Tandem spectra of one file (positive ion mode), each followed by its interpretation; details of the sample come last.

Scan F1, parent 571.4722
strong (>30%): 571.472 [C37H63O4+ precursor] 97.102 [C7H13+] 83.086 [C6H11+]
medium (5-30%): 69.071 [C5H9+] 121.101 [C9H13+] 93.070 [C7H9+] 95.086 [C7H11+] 81.071 [C6H9+] 111.117 [C8H15+] 67.055 [C5H7+]
Assignment: Ion formula probably C37H63O4+. Observed at 7.1 min.

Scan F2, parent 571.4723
strong (>30%): 571.471 [C37H63O4+ precursor] 83.086 [C6H11+] 97.102 [C7H13+] 121.101 [C9H13+]
medium (5-30%): 69.071 [C5H9+] 93.070 [C7H9+] 81.070 [C6H9+] 57.071 [C4H9+] 79.055 [C6H7+] 95.086 [C7H11+]
Assignment: Ion formula probably C37H63O4+. Observed at 7.0 min.

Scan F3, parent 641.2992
strong (>30%): 269.190 [C19H25O+] 419.242 [C24H35O6+] 287.201 [C19H27O2+] 251.179 [C19H23+]
medium (5-30%): 561.341 [C32H49O8+ (loss of SO3)] 499.200 [C24H35O9S+ (loss of C8H14O2)] 139.075 [C8H11O2+] 241.194 281.228
weak (<5%): 299.236 [C21H31O+]
Assignment: C32H49O11S+; most likely C32H48O11S as [M+H]+. No structure assigned. (p = 0.75). Observed at 7.0 min.

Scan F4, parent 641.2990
strong (>30%): 269.190 [C19H25O+] 419.242 [C24H35O6+] 251.179 [C19H23+] 287.200 [C19H27O2+]
medium (5-30%): 561.342 [C32H49O8+ (loss of SO3)] 499.200 [C24H35O9S+ (loss of C8H14O2)] 139.075 [C8H11O2+] 401.232 [C24H33O5+] 241.195 [C18H25+] 383.223 [C24H31O4+]
Assignment: C32H49O11S+; most likely C32H48O11S as [M+H]+. No structure assigned. (p = 0.75). Observed at 7.0 min.

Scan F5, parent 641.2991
strong (>30%): 269.190 [C19H25O+] 251.179 [C19H23+] 419.241
medium (5-30%): 287.200 [C19H27O2+] 561.340 [C32H49O8+ (loss of SO3)] 499.206 265.296 577.170 139.075 [C8H11O2+] 209.819
Assignment: C32H49O11S+; most likely C32H48O11S as [M+H]+. No structure assigned. A better scan would help confirm this. (p = 0.70). Observed at 6.9 min.

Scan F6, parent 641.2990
strong (>30%): 269.190 [C19H25O+] 419.243 [C24H35O6+] 287.201 [C19H27O2+] 251.179 [C19H23+]
medium (5-30%): 561.343 [C32H49O8+ (loss of SO3)] 499.199 [C24H35O9S+ (loss of C8H14O2)] 139.075 [C8H11O2+] 241.195 [C18H25+]
weak (<5%): 383.221 [C24H31O4+] 429.299 [C27H41O4+]
Assignment: C32H49O11S+; most likely C32H48O11S as [M+H]+. No structure assigned. (p = 0.75). Observed at 7.0 min.

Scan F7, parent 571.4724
strong (>30%): 571.473 [C37H63O4+ precursor] 83.086 [C6H11+]
medium (5-30%): 97.102 [C7H13+] 81.070 [C6H9+] 69.071 [C5H9+] 95.086 [C7H11+] 93.070 [C7H9+] 121.101 [C9H13+] 107.086 [C8H11+] 67.055 [C5H7+]
Assignment: Ion formula probably C37H63O4+. Observed at 7.0 min.

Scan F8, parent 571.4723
strong (>30%): 571.472 [C37H63O4+ precursor] 83.086 [C6H11+] 97.102 [C7H13+] 69.071 [C5H9+]
medium (5-30%): 95.086 [C7H11+] 121.101 [C9H13+] 81.070 [C6H9+] 93.070 [C7H9+] 107.086 [C8H11+] 111.117 [C8H15+]
Assignment: Ion formula probably C37H63O4+. Observed at 7.0 min.

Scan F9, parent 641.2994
strong (>30%): 269.190 [C19H25O+] 419.243 [C24H35O6+] 251.179 [C19H23+] 287.201 [C19H27O2+]
medium (5-30%): 561.347 499.201 [C24H35O9S+ (loss of C8H14O2)] 241.194 [C18H25+] 73.029 [C3H5O2+] 393.281 [C27H37O2+] 139.075 [C8H11O2+]
Assignment: C32H49O11S+; most likely C32H48O11S as [M+H]+. No structure assigned. (p = 0.75). Observed at 6.9 min.

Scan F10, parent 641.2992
strong (>30%): 269.190 [C19H25O+] 287.201 [C19H27O2+] 419.242 [C24H35O6+] 251.179 [C19H23+]
medium (5-30%): 561.343 [C32H49O8+ (loss of SO3)] 499.200 [C24H35O9S+ (loss of C8H14O2)] 123.080 [C8H11O+] 241.195 [C18H25+] 139.075 [C8H11O2+] 429.298
Assignment: C32H49O11S+; most likely C32H48O11S as [M+H]+. No structure assigned. (p = 0.75). Observed at 7.0 min.

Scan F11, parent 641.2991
strong (>30%): 269.190 [C19H25O+] 287.201 [C19H27O2+] 419.243 [C24H35O6+] 251.179 [C19H23+]
medium (5-30%): 561.342 [C32H49O8+ (loss of SO3)] 499.200 [C24H35O9S+ (loss of C8H14O2)] 139.075 [C8H11O2+]
weak (<5%): 281.226 [C21H29+] 241.195 [C18H25+] 383.222 [C24H31O4+]
Assignment: C32H49O11S+; most likely C32H48O11S as [M+H]+. No structure assigned. (p = 0.75). Observed at 7.1 min.

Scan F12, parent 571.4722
strong (>30%): 571.472 [C37H63O4+ precursor] 83.086 [C6H11+] 97.102 [C7H13+]
medium (5-30%): 69.071 [C5H9+] 93.071 [C7H9+] 121.101 [C9H13+] 81.071 [C6H9+] 95.086 [C7H11+] 107.086 [C8H11+] 135.117 [C10H15+]
Assignment: Ion formula probably C37H63O4+. Observed at 7.0 min.

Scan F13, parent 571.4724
strong (>30%): 571.472 [C37H63O4+ precursor] 83.086 [C6H11+] 97.102 [C7H13+] 69.071 [C5H9+]
medium (5-30%): 121.101 [C9H13+] 95.086 [C7H11+] 81.071 [C6H9+] 93.070 [C7H9+] 67.055 [C5H7+] 55.055 [C4H7+]
Assignment: Ion formula probably C37H63O4+. Observed at 6.9 min.

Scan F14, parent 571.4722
strong (>30%): 571.472 [C37H63O4+ precursor] 97.102 [C7H13+] 83.086 [C6H11+] 69.071 [C5H9+]
medium (5-30%): 121.101 [C9H13+] 81.070 [C6H9+] 95.086 [C7H11+] 93.071 [C7H9+] 55.055 [C4H7+] 79.055 [C6H7+]
Assignment: Ion formula probably C37H63O4+. Observed at 7.0 min.

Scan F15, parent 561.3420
strong (>30%): 269.190 [C19H25O+] 251.179 [C19H23+]
medium (5-30%): 287.200 [C19H27O2+] 419.242 [C24H35O6+ (loss of C8H14O2)] 73.029 [C3H5O2+] 561.339 [C32H49O8+ precursor] 515.992 401.234 [C24H33O5+ (loss of C8H16O3)] 171.181
weak (<5%): 51.950
Assignment: [M+H]+ of C32H48O8; a weak lead is C=C1CCC2(OC1)OC1CC3C4CC=C5CC(OC6OCC(O)C(O)C6O)CC(O)C5(C)C4CCC3(C)C1C2C or something close to it. Likely class: Steroids and steroid derivatives. (p = 0.52). Observed at 7.0 min.
Chance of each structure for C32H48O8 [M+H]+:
  C=C1CCC2(OC1)OC1CC3C4CC=C5CC(O)CC(OC6OCC(O)C(O)C6O)C5(C)C4CCC3(C)C1C2C: 13%
  C=C1CCC2(OC1)OC1CC3C4CC=C5CC(OC6OCC(O)C(O)C6O)CC(O)C5(C)C4CCC3(C)C1C2C: 12%
  other: 75%

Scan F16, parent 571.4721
strong (>30%): 571.472 [C37H63O4+ precursor] 83.086 [C6H11+] 97.102 [C7H13+] 69.071 [C5H9+]
medium (5-30%): 81.070 [C6H9+] 95.086 [C7H11+] 93.070 [C7H9+] 121.101 [C9H13+] 57.071 [C4H9+] 79.055 [C6H7+]
Assignment: Ion formula probably C37H63O4+. Observed at 7.1 min.

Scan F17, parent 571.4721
strong (>30%): 571.473 [C37H63O4+ precursor] 83.086 [C6H11+] 97.102 [C7H13+]
medium (5-30%): 69.071 [C5H9+] 95.086 [C7H11+] 93.070 [C7H9+] 55.055 [C4H7+] 67.055 [C5H7+] 121.101 [C9H13+] 111.117 [C8H15+]
Assignment: Ion formula probably C37H63O4+. Observed at 6.9 min.

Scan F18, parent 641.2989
strong (>30%): 269.190 [C19H25O+] 287.200 [C19H27O2+] 419.242 [C24H35O6+] 251.179 [C19H23+]
medium (5-30%): 561.342 [C32H49O8+ (loss of SO3)] 499.200 [C24H35O9S+ (loss of C8H14O2)] 139.075 [C8H11O2+] 241.195 [C18H25+]
weak (<5%): 401.232 [C24H33O5+] 73.029 [C3H5O2+]
Assignment: C32H49O11S+; most likely C32H48O11S as [M+H]+. No structure assigned. (p = 0.75). Observed at 7.0 min.

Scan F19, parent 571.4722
strong (>30%): 571.472 [C37H63O4+ precursor] 83.086 [C6H11+] 97.102 [C7H13+]
medium (5-30%): 69.071 [C5H9+] 95.086 [C7H11+] 121.101 [C9H13+] 81.071 [C6H9+] 93.070 [C7H9+] 55.055 [C4H7+] 107.086 [C8H11+]
Assignment: Ion formula probably C37H63O4+. Observed at 7.1 min.

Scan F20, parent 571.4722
strong (>30%): 571.472 [C37H63O4+ precursor] 97.102 [C7H13+] 83.086 [C6H11+]
medium (5-30%): 69.071 [C5H9+] 93.070 [C7H9+] 81.070 [C6H9+] 95.086 [C7H11+] 55.055 [C4H7+] 111.117 [C8H15+] 135.117 [C10H15+]
Assignment: Ion formula probably C37H63O4+. Observed at 7.0 min.

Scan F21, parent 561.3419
strong (>30%): 269.190 [C19H25O+] 251.179 [C19H23+]
medium (5-30%): 287.201 [C19H27O2+] 419.241 73.029 [C3H5O2+] 561.338 [C32H49O8+ precursor]
weak (<5%): 145.102 [C11H13+] 95.086 [C7H11+] 123.080 131.086
Assignment: [M+H]+ of C32H48O8; a weak lead is C=C1CCC2(OC1)OC1CC3C4CC=C5CC(OC6OCC(O)C(O)C6O)CC(O)C5(C)C4CCC3(C)C1C2C or something close to it. Likely class: Steroids and steroid derivatives. (p = 0.52). Observed at 7.1 min.
Chance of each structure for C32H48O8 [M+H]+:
  C=C1CCC2(OC1)OC1CC3C4CC=C5CC(O)CC(OC6OCC(O)C(O)C6O)C5(C)C4CCC3(C)C1C2C: 13%
  C=C1CCC2(OC1)OC1CC3C4CC=C5CC(OC6OCC(O)C(O)C6O)CC(O)C5(C)C4CCC3(C)C1C2C: 12%
  other: 75%

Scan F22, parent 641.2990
strong (>30%): 269.190 [C19H25O+] 287.201 [C19H27O2+] 251.179 [C19H23+] 419.243 [C24H35O6+]
medium (5-30%): 561.342 [C32H49O8+ (loss of SO3)] 499.202 [C24H35O9S+ (loss of C8H14O2)] 241.195 [C18H25+] 139.075 [C8H11O2+] 383.222 [C24H31O4+] 401.233 [C24H33O5+]
Assignment: C32H49O11S+; most likely C32H48O11S as [M+H]+. No structure assigned. (p = 0.75). Observed at 7.0 min.

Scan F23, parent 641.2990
strong (>30%): 269.190 [C19H25O+] 419.243 [C24H35O6+] 287.201 [C19H27O2+] 251.179 [C19H23+]
medium (5-30%): 561.342 [C32H49O8+ (loss of SO3)] 499.199 [C24H35O9S+ (loss of C8H14O2)] 139.075 [C8H11O2+] 241.195 [C18H25+] 429.299 [C27H41O4+]
weak (<5%): 401.232 [C24H33O5+]
Assignment: C32H49O11S+; most likely C32H48O11S as [M+H]+. No structure assigned. (p = 0.75). Observed at 7.1 min.

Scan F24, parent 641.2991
strong (>30%): 269.190 [C19H25O+] 287.200 [C19H27O2+] 419.242 [C24H35O6+] 251.179 [C19H23+]
medium (5-30%): 561.342 [C32H49O8+ (loss of SO3)] 499.200 [C24H35O9S+ (loss of C8H14O2)] 139.075 [C8H11O2+] 241.195 [C18H25+]
weak (<5%): 401.232 [C24H33O5+] 281.226 [C21H29+]
Assignment: C32H49O11S+; most likely C32H48O11S as [M+H]+. No structure assigned. (p = 0.75). Observed at 7.1 min.

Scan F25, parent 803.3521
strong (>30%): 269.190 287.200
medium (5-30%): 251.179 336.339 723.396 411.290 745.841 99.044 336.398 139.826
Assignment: Neutral losses: SO3 to 723.396. Fragments with one fitting formula: 99.044 C5H7O2+. Observed at 6.9 min.

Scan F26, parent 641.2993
strong (>30%): 269.190 [C19H25O+] 419.243 [C24H35O6+] 287.200 [C19H27O2+] 251.180 [C19H23+]
medium (5-30%): 561.343 [C32H49O8+ (loss of SO3)] 429.303 [C24H45O4S+] 499.197 121.102 [C9H13+] 143.086 [C11H11+] 73.029 [C3H5O2+]
Assignment: C32H49O11S+; most likely C32H48O11S as [M+H]+. No structure assigned. A better scan would help confirm this. (p = 0.70). Observed at 6.9 min.

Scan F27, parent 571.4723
strong (>30%): 571.472 [C37H63O4+ precursor] 83.086 [C6H11+] 97.102 [C7H13+] 69.070 [C5H9+]
medium (5-30%): 121.101 [C9H13+] 93.070 [C7H9+] 81.071 [C6H9+] 55.055 [C4H7+] 95.086 [C7H11+] 67.055 [C5H7+]
Assignment: Ion formula probably C37H63O4+. Observed at 7.0 min.

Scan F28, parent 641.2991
strong (>30%): 269.190 [C19H25O+] 419.243 [C24H35O6+] 287.200 [C19H27O2+] 251.179 [C19H23+]
medium (5-30%): 561.341 [C32H49O8+ (loss of SO3)] 499.200 [C24H35O9S+ (loss of C8H14O2)] 139.075 [C8H11O2+] 241.195 [C18H25+] 401.232 [C24H33O5+]
weak (<5%): 429.300 [C27H41O4+]
Assignment: C32H49O11S+; most likely C32H48O11S as [M+H]+. No structure assigned. (p = 0.75). Observed at 7.1 min.

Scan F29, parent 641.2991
strong (>30%): 269.190 [C19H25O+] 287.201 [C19H27O2+] 419.243 [C24H35O6+] 251.179 [C19H23+]
medium (5-30%): 561.342 [C32H49O8+ (loss of SO3)] 499.199 [C24H35O9S+ (loss of C8H14O2)] 139.075 [C8H11O2+] 241.195 [C18H25+] 281.225
weak (<5%): 429.300 [C27H41O4+]
Assignment: C32H49O11S+; most likely C32H48O11S as [M+H]+. No structure assigned. (p = 0.75). Observed at 7.1 min.

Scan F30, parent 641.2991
strong (>30%): 269.190 [C19H25O+] 419.243 [C24H35O6+] 287.200 [C19H27O2+] 251.179 [C19H23+]
medium (5-30%): 561.342 [C32H49O8+ (loss of SO3)] 499.196 241.195 [C18H25+] 139.076 [C8H11O2+] 383.221 [C24H31O4+] 123.081 [C8H11O+]
Assignment: C32H49O11S+; most likely C32H48O11S as [M+H]+. No structure assigned. (p = 0.75). Observed at 7.0 min.

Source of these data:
Species: Cissus rotundifolia
Mass spectrometer: Orbitrap Fusion
Material: leaf
Setting: botanical garden, adult live plants
Project: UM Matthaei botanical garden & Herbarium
